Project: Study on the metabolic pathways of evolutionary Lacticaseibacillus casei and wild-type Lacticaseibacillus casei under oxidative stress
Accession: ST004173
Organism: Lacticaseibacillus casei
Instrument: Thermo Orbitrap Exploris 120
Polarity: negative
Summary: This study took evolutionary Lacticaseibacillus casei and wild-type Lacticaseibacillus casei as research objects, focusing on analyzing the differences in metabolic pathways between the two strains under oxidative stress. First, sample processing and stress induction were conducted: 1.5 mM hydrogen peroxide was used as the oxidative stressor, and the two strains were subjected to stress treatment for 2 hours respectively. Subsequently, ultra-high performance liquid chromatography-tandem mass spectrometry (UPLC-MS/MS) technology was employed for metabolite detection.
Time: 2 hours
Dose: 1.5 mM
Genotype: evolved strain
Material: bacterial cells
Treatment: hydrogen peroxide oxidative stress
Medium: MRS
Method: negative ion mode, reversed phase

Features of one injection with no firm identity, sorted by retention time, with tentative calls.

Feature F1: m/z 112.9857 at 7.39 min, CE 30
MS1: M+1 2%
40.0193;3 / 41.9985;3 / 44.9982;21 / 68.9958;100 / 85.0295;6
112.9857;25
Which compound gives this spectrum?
[M-H]- of C2HF3O2, probably Trifluoroacetic acid, O=C(O)C(F)(F)F. Class: Carboxylic acids and derivatives.
Ranked candidates for C2HF3O2 [M-H]-: 0.81 Trifluoroacetic acid, O=C(O)C(F)(F)F; 0.19 none of these
Annotated peaks: 68.9958 = CF3- loss of CO2; 112.9857 = C2F3O2- precursor

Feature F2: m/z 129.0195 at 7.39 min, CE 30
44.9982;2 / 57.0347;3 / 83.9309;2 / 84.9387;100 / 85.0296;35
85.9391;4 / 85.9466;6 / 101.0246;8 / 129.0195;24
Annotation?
Ion C5H5O4-, likely [M-H]- of C5H6O4; structure open. Much of the strong signal is not assigned to this ion. The spectrum may be mixed.

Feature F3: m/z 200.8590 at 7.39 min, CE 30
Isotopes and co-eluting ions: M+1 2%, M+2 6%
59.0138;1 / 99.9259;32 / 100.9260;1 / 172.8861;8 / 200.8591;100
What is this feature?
Likely inorganic or metal-containing ion.

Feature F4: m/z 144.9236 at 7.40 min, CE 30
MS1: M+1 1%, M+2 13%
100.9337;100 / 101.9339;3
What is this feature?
Likely inorganic or metal-containing ion. This scan alone may not settle the call.

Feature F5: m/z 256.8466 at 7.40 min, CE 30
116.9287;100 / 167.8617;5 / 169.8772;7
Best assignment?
Likely inorganic or metal-containing ion.

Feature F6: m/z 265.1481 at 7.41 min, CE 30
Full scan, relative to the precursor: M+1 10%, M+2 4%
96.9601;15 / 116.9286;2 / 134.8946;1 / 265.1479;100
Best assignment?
Ion C12H25O4S-, likely [M-H]- of C12H26O4S; structure open. Class: Organic sulfuric acids and derivatives.
Ranked candidates for C12H26O4S [M-H]-: 0.30 Dodecyl sulfate, CCCCCCCCCCCCOS(=O)(=O)O; 0.05 dodecan-5-yl hydrogen sulfate, CCCCCCCC(CCCC)OS(=O)(=O)O; 0.04 dodecan-4-yl hydrogen sulfate, CCCCCCCCC(CCC)OS(=O)(=O)O; 0.04 2-butyloctyl hydrogen sulfate, CCCCCCC(CCCC)COS(=O)(=O)O; 0.57 none of these
Annotated peaks: 96.9601 = HO4S-; 265.1479 = C12H25O4S- precursor

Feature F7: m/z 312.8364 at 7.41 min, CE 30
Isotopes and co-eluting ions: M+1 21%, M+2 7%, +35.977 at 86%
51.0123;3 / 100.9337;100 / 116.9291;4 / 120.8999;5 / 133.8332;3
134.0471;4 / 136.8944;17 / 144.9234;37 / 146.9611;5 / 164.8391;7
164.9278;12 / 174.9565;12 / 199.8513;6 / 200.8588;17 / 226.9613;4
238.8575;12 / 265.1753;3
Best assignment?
Likely inorganic or metal-containing ion.

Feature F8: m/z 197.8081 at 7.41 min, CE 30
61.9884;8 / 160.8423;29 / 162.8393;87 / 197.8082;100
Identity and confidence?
Likely inorganic or metal-containing ion. This scan alone may not settle the call.

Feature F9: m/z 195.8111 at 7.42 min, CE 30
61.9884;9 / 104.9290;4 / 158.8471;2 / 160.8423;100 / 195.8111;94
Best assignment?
Likely inorganic or metal-containing ion. This scan alone may not settle the call.

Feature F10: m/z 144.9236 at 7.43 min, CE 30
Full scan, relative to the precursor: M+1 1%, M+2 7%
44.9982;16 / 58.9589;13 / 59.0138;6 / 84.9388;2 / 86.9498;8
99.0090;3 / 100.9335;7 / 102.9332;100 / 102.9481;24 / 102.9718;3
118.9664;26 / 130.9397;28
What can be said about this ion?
Likely inorganic or metal-containing ion.

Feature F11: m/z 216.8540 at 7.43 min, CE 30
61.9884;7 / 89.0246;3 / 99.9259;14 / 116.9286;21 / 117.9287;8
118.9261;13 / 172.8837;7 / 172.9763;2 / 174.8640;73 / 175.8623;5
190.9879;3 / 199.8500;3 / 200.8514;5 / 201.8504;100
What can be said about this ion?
Likely inorganic or metal-containing ion.

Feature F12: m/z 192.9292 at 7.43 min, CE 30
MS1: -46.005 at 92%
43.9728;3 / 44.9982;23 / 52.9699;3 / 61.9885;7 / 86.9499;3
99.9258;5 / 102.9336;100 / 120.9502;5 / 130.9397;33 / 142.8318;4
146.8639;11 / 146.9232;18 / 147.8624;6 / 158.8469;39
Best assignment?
Likely inorganic or metal-containing ion.

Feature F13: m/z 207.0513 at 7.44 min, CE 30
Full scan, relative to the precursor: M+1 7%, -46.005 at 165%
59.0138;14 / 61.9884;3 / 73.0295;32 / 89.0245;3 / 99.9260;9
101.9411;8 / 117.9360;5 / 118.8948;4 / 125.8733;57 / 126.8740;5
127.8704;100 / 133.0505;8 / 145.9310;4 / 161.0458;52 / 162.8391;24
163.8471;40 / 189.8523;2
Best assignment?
Composition C7H11O7-; not identified further. Much of the strong signal is not assigned to this ion.

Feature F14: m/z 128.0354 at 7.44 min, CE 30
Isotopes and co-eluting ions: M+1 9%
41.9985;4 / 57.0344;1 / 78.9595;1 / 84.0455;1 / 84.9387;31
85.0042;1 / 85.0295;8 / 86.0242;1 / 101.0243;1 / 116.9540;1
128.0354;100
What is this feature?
Composition C5H6NO3-; not identified further.

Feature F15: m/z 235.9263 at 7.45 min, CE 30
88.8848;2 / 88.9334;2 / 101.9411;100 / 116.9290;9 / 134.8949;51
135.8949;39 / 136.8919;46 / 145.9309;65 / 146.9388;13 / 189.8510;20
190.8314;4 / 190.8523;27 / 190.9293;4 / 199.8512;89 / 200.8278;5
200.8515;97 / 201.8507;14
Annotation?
Likely inorganic or metal-containing ion.

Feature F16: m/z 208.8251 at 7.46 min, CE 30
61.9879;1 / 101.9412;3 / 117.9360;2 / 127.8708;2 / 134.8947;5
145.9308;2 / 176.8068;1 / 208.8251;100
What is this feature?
Likely inorganic or metal-containing ion.

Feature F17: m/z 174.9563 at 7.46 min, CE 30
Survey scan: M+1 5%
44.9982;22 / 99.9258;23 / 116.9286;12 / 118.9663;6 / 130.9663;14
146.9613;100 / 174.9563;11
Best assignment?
Likely inorganic or metal-containing ion.

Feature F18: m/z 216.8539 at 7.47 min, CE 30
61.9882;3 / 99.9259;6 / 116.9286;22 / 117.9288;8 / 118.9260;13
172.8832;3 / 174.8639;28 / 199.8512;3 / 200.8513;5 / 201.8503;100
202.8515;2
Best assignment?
Likely inorganic or metal-containing ion.

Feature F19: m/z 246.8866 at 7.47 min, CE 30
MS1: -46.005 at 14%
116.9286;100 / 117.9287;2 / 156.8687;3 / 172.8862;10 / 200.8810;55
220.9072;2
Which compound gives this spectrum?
Likely inorganic or metal-containing ion.

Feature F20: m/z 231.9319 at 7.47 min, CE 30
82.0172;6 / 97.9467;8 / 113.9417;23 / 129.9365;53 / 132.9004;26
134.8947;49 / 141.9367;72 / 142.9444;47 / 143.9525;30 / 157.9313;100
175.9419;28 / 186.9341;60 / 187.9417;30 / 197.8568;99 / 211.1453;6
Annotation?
Likely inorganic or metal-containing ion.

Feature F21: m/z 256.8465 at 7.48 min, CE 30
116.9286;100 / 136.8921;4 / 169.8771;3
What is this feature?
Likely inorganic or metal-containing ion.

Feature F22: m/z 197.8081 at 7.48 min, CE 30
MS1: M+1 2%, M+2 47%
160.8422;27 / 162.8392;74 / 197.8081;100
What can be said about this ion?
Likely inorganic or metal-containing ion. This scan alone may not settle the call.

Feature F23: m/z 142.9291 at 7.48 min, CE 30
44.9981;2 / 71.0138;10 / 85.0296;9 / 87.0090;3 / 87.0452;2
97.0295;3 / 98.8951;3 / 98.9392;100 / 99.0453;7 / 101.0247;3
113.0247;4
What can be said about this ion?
Likely inorganic or metal-containing ion.

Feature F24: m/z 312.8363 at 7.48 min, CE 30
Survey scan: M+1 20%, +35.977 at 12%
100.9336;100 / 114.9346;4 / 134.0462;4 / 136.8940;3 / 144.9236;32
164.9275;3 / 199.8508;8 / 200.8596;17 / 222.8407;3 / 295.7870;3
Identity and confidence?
Likely inorganic or metal-containing ion.

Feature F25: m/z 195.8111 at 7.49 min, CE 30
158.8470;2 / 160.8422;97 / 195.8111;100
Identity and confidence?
Likely inorganic or metal-containing ion.
